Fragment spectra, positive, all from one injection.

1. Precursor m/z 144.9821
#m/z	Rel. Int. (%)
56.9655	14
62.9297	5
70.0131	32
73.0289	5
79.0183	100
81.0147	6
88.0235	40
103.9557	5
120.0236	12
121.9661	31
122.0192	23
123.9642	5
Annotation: Reads as inorganic or metal-containing ion. A better scan would help confirm this. (p = 0.78). Elutes at 26.6 min.

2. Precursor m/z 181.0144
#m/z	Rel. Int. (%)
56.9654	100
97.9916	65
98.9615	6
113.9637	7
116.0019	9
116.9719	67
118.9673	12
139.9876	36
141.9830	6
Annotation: Reads as inorganic or metal-containing ion. (p = 0.80). Elutes at 26.7 min.

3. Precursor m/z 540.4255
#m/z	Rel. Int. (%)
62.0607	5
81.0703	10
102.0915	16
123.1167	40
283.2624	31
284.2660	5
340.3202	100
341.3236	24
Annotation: Ion C31H58NO6+, likely [M+H]+ of C31H57NO6; structure open. Elutes at 26.7 min.

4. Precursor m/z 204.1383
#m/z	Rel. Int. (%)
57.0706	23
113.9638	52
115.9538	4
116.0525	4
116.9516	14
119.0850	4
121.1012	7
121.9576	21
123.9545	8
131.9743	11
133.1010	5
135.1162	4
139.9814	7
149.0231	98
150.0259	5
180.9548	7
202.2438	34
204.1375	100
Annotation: Ion formula probably C13H18NO+. Some main peaks are unassigned, so the spectrum may be mixed. Elutes at 26.7 min.

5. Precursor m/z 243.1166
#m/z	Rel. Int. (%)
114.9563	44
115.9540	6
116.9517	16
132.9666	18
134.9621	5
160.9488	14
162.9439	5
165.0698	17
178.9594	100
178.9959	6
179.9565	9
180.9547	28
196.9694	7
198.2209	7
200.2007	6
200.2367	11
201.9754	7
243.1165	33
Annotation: Ion formula probably C19H15+. A better scan would help confirm this. Some main peaks are unassigned, so the spectrum may be mixed. Elutes at 26.8 min.

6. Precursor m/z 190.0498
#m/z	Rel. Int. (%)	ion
105.9631	49
128.0192	8
149.0231	100	C8H5O3+
149.9523	14
150.0263	10
167.9632	6
Annotation: Ion formula probably C10H8NO3+. (p = 0.53). Elutes at 26.8 min.

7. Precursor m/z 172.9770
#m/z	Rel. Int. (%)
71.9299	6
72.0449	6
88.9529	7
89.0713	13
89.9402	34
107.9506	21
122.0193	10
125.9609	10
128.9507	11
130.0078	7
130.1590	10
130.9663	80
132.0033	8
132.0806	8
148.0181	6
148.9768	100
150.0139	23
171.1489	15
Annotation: Reads as inorganic or metal-containing ion. (p = 0.80). Elutes at 26.8 min.

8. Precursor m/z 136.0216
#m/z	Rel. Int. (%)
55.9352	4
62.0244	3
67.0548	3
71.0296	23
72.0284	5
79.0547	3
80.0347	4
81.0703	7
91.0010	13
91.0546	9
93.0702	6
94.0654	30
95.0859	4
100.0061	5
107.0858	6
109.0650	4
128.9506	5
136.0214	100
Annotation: Ion formula probably C7H6NS+. The call may need more than this one scan. Elutes at 26.8 min.

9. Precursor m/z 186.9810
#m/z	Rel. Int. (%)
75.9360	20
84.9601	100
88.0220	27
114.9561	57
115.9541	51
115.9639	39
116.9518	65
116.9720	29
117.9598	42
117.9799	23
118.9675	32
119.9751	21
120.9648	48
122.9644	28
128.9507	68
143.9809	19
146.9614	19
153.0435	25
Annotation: Reads as inorganic or metal-containing ion. (p = 0.80). Elutes at 26.9 min.

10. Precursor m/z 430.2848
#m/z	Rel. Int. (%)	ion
212.1177	69	C13H14N3+
213.1211	10
219.1738	100	C15H23O+
220.1772	17
430.2843	5	precursor
Annotation: Ion formula probably C28H36N3O+. (p = 0.63). Elutes at 26.9 min.
Chance of each structure for C28H35N3O [M+H]+: CC(C)(C)c1cc(CNC(=Nc2ccccc2)Nc2ccccc2)cc(C(C)(C)C)c1O (in silico), p=13%; not listed, p=87%

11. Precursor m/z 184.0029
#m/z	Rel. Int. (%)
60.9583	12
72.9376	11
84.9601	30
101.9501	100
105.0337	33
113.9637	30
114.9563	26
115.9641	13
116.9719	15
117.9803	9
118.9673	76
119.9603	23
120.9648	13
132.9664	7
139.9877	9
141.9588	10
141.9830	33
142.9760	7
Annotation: Reads as inorganic or metal-containing ion. (p = 0.80). Elutes at 27.0 min.

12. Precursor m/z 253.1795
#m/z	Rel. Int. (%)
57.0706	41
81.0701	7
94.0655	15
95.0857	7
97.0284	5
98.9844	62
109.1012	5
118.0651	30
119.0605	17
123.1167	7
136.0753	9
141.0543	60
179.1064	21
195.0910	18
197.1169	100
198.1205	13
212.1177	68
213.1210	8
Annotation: Ion C15H25O3+, likely [M+H]+ of C15H24O3; structure open. Some main peaks are unassigned, so the spectrum may be mixed. Elutes at 27.0 min.

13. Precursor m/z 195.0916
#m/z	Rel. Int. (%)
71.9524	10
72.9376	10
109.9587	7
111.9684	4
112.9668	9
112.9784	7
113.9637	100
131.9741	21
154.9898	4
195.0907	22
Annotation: Reads as inorganic or metal-containing ion. (p = 0.80). Elutes at 27.0 min.

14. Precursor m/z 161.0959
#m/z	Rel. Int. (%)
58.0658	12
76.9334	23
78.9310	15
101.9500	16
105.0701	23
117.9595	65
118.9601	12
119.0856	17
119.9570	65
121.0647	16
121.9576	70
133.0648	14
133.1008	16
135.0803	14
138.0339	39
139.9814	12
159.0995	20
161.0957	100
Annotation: Ion formula probably C11H13O+. The call may need more than this one scan. Some main peaks are unassigned, so the spectrum may be mixed. Elutes at 27.0 min.

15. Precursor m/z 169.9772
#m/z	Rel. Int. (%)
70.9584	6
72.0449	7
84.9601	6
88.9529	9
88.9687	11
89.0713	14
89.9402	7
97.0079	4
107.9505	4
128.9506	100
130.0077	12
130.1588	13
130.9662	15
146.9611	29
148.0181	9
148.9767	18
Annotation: Reads as inorganic or metal-containing ion. (p = 0.80). Elutes at 27.1 min.

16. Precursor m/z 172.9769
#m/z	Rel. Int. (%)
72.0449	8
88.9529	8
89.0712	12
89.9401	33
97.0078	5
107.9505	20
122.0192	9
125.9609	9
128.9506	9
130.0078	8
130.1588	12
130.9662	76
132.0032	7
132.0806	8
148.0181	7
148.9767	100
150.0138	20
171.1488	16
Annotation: Reads as inorganic or metal-containing ion. (p = 0.80). Elutes at 27.2 min.

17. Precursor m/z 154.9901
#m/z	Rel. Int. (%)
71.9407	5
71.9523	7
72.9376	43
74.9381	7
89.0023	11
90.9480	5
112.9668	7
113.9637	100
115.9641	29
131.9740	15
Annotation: Reads as inorganic or metal-containing ion. (p = 0.80). Elutes at 27.2 min.

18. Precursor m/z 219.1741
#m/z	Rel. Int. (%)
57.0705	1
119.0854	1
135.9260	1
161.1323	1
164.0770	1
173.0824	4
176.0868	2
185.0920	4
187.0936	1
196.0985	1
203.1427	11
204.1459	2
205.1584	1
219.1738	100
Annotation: Ion C15H23O+, likely [M+H]+ of C15H22O; structure open. Elutes at 27.2 min.

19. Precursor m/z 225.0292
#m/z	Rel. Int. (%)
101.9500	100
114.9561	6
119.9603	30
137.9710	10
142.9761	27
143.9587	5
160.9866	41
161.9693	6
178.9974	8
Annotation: Reads as inorganic or metal-containing ion. (p = 0.80). Elutes at 27.4 min.

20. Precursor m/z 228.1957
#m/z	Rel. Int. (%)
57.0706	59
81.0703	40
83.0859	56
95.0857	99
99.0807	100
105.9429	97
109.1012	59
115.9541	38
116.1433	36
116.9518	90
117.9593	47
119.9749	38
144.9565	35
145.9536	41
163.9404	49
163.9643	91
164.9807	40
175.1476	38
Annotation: Ion formula probably C13H26NO2+. Elutes at 27.4 min.

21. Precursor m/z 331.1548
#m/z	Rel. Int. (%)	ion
57.0706	14	C4H9+
69.0703	6	C5H9+
71.0861	10	C5H11+
81.0702	11	C6H9+
84.9601	17
85.1015	8
88.0218	5
94.0654	23	C6H8N+
95.0858	11	C7H11+
98.9844	75
119.0604	32	C7H7N2+
137.0712	12	C7H9N2O+
195.0915	21	C13H11N2+
212.1177	100	C13H14N3+
213.1206	13
237.9070	6
238.0971	18	C14H12N3O+
331.1529	6	precursor
Annotation: Ion formula probably C20H19N4O+. Class: Benzene and substituted derivatives. (p = 0.69). Elutes at 27.5 min.
Chance of each structure for C20H18N4O [M+H]+: 1-(N,N'-diphenylcarbamimidoyl)-3-phenylurea, O=C(NC(=Nc1ccccc1)Nc1ccccc1)Nc1ccccc1, p=34%; not listed, p=66%

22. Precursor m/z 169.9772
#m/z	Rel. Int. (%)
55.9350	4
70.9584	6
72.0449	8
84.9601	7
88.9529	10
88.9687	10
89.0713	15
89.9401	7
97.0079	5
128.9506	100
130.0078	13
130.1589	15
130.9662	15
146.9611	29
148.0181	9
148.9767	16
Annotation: Reads as inorganic or metal-containing ion. (p = 0.80). Elutes at 27.5 min.

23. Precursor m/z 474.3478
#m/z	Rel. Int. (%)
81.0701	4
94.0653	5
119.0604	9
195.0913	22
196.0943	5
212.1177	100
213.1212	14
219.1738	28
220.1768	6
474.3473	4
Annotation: Low-mass fragments fit 119.0604 C7H7N2+, 94.0653 C6H8N+. Elutes at 27.5 min.

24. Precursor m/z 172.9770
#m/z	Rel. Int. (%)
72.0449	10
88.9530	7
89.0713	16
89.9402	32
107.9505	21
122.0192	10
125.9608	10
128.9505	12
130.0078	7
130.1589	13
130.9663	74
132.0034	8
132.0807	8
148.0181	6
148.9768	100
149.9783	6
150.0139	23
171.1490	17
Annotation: Reads as inorganic or metal-containing ion. (p = 0.80). Elutes at 27.5 min.

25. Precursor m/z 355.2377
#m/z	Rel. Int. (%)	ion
116.0706	11	C5H10NO2+
137.0707	6	C7H9N2O+
149.0707	6	C8H9N2O+
157.0647	8	C11H9O+
219.1739	100	C15H23O+
220.1773	16
240.2317	9
242.2471	8
253.1579	13
Annotation: Ion formula probably C22H31N2O2+. The call may need more than this one scan. (p = 0.67). Elutes at 27.5 min.
Chance of each structure for C22H30N2O2 [M+H]+: 1-[(3,5-ditert-butyl-4-hydroxyphenyl)methyl]-3-phenylurea, CC(C)(C)c1cc(CNC(=O)Nc2ccccc2)cc(C(C)(C)C)c1O, p=20%; not listed, p=80%

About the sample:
Organism: Nelumbo nucifera
Instrument: Q Exactive
Study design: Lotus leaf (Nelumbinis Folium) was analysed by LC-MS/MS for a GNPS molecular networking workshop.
Sample metadata: material: leaf; method: Q Exactive
Study: Workshop molecular network
